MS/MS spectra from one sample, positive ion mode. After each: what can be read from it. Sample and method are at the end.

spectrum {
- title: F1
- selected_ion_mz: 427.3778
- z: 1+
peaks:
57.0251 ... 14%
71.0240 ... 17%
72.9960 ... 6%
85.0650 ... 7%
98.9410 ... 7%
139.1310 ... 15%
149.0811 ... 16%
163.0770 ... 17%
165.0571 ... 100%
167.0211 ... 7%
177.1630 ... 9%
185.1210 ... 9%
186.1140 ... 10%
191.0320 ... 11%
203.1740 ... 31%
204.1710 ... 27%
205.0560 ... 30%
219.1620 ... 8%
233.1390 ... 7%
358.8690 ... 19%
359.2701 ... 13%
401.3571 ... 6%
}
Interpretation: Ion formula probably C26H51O4+. A better scan would help confirm this. Some main peaks are unassigned, so the spectrum may be mixed. It comes off at 29.1 min.

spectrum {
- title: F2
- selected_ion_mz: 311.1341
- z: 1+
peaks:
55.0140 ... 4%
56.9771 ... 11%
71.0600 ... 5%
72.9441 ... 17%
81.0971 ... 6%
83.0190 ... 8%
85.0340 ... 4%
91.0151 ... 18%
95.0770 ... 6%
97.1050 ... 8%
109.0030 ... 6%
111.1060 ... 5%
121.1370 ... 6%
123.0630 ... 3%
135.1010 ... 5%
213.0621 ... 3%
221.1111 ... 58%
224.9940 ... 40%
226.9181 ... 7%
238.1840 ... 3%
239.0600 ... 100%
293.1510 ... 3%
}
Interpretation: Likely siloxane background ion. A better scan would help confirm this. It comes off at 29.1 min.

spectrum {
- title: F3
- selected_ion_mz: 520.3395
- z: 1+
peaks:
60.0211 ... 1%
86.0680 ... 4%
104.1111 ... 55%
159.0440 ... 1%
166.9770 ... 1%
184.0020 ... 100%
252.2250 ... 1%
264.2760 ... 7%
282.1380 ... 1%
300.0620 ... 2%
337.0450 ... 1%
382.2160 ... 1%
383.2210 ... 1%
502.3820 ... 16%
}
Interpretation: Ion formula probably C26H51NO7P+. It comes off at 29.1 min.

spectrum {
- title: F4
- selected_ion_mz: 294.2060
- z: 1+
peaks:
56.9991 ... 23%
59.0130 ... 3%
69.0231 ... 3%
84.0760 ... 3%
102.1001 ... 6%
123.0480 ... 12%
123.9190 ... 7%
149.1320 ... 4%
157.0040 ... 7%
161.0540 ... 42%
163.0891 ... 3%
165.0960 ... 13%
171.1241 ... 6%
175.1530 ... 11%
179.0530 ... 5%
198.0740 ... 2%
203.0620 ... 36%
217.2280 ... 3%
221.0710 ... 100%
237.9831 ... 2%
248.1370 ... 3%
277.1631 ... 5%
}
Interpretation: Ion formula probably C17H28NO3+. A better scan would help confirm this. Some main peaks are unassigned, so the spectrum may be mixed. It comes off at 29.1 min.

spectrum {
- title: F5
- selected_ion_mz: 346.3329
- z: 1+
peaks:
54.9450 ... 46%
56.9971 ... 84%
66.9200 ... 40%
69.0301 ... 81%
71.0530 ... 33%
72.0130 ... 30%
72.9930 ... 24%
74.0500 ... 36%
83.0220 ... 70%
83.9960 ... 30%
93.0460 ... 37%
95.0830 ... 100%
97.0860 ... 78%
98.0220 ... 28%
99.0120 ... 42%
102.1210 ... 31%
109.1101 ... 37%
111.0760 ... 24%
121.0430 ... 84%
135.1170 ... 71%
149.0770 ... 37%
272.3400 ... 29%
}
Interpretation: Unknown. It comes off at 29.1 min.

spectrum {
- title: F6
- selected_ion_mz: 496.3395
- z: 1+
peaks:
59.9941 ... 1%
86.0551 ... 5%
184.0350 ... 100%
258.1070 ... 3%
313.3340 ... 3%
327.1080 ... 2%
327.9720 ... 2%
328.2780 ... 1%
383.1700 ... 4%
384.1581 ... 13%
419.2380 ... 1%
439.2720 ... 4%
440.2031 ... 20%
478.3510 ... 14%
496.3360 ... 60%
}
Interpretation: Ion formula probably C24H51NO7P+. A better scan would help confirm this. It comes off at 29.1 min.

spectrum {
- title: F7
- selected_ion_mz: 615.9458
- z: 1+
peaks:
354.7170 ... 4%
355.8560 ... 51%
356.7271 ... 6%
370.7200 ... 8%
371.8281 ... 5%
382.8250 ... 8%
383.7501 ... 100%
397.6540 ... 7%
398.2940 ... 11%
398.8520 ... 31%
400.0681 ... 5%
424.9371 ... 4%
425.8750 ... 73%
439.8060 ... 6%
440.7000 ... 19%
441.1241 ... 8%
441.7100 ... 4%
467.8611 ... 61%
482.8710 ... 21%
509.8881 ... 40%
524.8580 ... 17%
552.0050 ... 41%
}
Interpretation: Likely inorganic or metal-containing ion. It comes off at 29.1 min.

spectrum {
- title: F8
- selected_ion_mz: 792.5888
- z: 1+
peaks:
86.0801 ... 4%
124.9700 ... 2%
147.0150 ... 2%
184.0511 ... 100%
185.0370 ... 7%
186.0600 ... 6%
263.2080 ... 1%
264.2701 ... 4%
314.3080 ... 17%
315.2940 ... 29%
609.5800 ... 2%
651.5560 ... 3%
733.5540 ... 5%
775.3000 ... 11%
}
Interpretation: A weak lead: PC O-38:6, C46H82NO7P, [M+H]+. A better scan would help confirm this. It comes off at 29.1 min.

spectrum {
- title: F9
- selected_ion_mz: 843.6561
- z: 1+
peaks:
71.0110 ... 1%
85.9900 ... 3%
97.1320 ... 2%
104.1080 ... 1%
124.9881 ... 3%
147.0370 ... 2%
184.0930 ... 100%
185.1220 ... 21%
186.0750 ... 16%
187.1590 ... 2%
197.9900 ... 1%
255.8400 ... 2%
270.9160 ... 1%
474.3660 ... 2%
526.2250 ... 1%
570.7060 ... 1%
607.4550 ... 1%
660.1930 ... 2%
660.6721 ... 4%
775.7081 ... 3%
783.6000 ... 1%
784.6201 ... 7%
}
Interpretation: Ion formula probably C47H92N2O8P+. This ion alone may not settle the call. It comes off at 29.1 min.

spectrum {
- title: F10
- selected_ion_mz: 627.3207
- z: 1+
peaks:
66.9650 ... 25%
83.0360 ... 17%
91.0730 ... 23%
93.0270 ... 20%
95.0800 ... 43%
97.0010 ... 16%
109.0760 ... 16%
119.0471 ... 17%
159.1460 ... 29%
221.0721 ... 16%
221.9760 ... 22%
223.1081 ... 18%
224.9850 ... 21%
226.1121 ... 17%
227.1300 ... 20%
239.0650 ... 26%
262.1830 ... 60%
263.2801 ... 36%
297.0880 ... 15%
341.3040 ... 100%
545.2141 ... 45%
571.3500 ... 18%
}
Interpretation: No confident match or formula. It comes off at 29.1 min.

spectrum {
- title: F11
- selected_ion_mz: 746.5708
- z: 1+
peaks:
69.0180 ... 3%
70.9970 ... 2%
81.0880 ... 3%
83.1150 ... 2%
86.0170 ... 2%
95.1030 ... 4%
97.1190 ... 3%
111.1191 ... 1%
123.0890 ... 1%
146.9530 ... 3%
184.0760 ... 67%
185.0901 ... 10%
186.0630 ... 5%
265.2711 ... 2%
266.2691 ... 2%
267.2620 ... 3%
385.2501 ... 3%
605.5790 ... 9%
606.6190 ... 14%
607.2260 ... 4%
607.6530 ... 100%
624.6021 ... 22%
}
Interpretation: Ion formula probably C41H81NO8P+. Some main peaks are unassigned, so the spectrum may be mixed. It comes off at 29.1 min.

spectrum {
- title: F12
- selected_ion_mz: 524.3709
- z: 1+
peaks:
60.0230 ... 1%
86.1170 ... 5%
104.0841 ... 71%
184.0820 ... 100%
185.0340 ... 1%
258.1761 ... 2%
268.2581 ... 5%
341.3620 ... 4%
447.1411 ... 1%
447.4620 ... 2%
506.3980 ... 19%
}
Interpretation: Ion formula C26H55NO7P+; adduct and structure open. A better scan would help confirm this. It comes off at 29.1 min.

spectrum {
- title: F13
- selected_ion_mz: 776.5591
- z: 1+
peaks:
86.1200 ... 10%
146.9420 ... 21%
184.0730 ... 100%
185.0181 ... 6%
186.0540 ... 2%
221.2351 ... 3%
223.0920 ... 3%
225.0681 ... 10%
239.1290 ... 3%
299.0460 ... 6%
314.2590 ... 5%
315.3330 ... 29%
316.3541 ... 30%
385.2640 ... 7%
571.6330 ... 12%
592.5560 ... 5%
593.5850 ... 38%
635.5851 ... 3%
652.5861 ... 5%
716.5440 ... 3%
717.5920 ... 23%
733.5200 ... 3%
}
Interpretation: Ion formula probably C45H79NO7P+. It comes off at 29.1 min.

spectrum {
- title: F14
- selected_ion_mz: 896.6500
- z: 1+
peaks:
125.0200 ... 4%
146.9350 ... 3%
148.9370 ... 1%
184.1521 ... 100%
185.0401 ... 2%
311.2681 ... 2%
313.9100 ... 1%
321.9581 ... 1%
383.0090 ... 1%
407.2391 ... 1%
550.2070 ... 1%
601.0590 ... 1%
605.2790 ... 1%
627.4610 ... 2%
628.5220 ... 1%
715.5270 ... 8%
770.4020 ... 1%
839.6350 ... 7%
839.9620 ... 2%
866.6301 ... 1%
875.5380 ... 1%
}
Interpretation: Ion formula probably C52H92NNaO7P+. A better scan would help confirm this. Some main peaks are unassigned, so the spectrum may be mixed. It comes off at 29.1 min.

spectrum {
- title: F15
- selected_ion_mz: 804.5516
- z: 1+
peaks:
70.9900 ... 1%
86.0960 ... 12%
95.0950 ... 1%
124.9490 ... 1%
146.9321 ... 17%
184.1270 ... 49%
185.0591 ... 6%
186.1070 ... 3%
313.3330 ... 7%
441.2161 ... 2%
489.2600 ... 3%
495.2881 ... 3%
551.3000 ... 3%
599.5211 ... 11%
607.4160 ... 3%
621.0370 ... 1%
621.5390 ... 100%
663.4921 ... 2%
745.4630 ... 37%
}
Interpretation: Ion formula probably C44H80NNaO8P+. A better scan would help confirm this. It comes off at 29.1 min.

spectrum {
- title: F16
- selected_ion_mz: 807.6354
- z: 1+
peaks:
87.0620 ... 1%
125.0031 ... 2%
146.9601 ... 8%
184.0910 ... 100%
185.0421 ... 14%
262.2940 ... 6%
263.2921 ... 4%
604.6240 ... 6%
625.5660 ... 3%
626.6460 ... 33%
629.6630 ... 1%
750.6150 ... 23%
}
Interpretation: Ion formula probably C45H89N2NaO6P+. A better scan would help confirm this. Some main peaks are unassigned, so the spectrum may be mixed. It comes off at 29.1 min.

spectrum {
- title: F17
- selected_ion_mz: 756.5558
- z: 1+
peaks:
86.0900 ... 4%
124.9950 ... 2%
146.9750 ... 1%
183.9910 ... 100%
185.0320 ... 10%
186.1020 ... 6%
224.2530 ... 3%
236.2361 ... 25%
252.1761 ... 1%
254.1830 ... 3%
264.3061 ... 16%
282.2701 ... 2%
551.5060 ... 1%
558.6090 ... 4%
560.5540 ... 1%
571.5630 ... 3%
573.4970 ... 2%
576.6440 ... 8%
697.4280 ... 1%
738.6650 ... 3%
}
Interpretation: Likely the lipid PC 34:3 (C42H78NO8P, [M+H]+). A better scan would help confirm this. It comes off at 29.2 min.
Peak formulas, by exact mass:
183.9910: C7H5O4P+•
236.2361: C16H30N+

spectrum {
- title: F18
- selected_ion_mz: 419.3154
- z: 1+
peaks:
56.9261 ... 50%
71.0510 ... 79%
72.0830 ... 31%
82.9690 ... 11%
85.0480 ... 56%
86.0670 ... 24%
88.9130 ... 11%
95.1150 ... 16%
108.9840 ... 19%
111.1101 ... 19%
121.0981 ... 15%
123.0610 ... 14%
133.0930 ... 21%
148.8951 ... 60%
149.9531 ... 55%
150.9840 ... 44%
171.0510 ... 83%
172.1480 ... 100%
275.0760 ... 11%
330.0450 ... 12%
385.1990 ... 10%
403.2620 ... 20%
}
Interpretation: Ion formula probably C26H43O4+. Some main peaks are unassigned, so the spectrum may be mixed. It comes off at 29.2 min.

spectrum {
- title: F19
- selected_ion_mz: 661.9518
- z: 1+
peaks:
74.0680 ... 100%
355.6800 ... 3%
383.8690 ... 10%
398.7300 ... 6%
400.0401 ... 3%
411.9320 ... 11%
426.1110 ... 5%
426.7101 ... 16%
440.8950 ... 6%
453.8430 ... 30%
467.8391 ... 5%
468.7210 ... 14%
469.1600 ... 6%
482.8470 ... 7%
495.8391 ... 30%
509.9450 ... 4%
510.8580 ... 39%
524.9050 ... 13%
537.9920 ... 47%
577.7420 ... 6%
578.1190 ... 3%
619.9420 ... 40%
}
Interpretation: Likely inorganic or metal-containing ion. It comes off at 29.2 min.

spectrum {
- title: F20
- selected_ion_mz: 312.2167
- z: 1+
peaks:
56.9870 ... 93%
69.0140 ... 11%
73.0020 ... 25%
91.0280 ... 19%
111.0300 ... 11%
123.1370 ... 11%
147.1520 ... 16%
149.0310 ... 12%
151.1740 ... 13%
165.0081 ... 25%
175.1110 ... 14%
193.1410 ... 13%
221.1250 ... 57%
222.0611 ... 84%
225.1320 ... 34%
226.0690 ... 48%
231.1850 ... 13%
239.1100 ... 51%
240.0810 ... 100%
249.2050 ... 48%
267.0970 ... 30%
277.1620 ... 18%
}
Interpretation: Ion formula probably C17H30NO4+. Some main peaks are unassigned, so the spectrum may be mixed. It comes off at 29.2 min.

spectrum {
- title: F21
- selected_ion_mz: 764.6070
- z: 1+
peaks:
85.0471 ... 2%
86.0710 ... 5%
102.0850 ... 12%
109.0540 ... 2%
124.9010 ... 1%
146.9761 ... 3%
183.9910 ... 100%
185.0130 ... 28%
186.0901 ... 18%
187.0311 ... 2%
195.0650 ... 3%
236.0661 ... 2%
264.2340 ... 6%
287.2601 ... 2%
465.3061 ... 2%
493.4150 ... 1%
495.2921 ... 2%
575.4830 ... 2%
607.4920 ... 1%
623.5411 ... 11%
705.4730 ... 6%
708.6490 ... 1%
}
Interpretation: A weak lead: PC 34:0, C42H84NO8P, [M+H]+. The selected precursor is its M+2 isotope peak. It comes off at 29.2 min.

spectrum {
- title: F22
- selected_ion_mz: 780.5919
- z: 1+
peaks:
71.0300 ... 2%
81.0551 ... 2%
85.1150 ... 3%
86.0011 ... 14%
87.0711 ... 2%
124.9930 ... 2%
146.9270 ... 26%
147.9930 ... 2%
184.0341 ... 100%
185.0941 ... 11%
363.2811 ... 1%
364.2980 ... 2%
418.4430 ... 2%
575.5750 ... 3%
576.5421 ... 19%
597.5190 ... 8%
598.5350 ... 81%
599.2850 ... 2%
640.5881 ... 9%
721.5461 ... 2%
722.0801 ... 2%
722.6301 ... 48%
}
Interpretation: Ion formula probably C45H83NO7P+. A better scan would help confirm this. Some main peaks are unassigned, so the spectrum may be mixed. It comes off at 29.2 min.

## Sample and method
Source: Homo sapiens
Mass spectrometer: Orbitrap Eclipse
Method: MS/MS in quadrupole linear ion trap
Material: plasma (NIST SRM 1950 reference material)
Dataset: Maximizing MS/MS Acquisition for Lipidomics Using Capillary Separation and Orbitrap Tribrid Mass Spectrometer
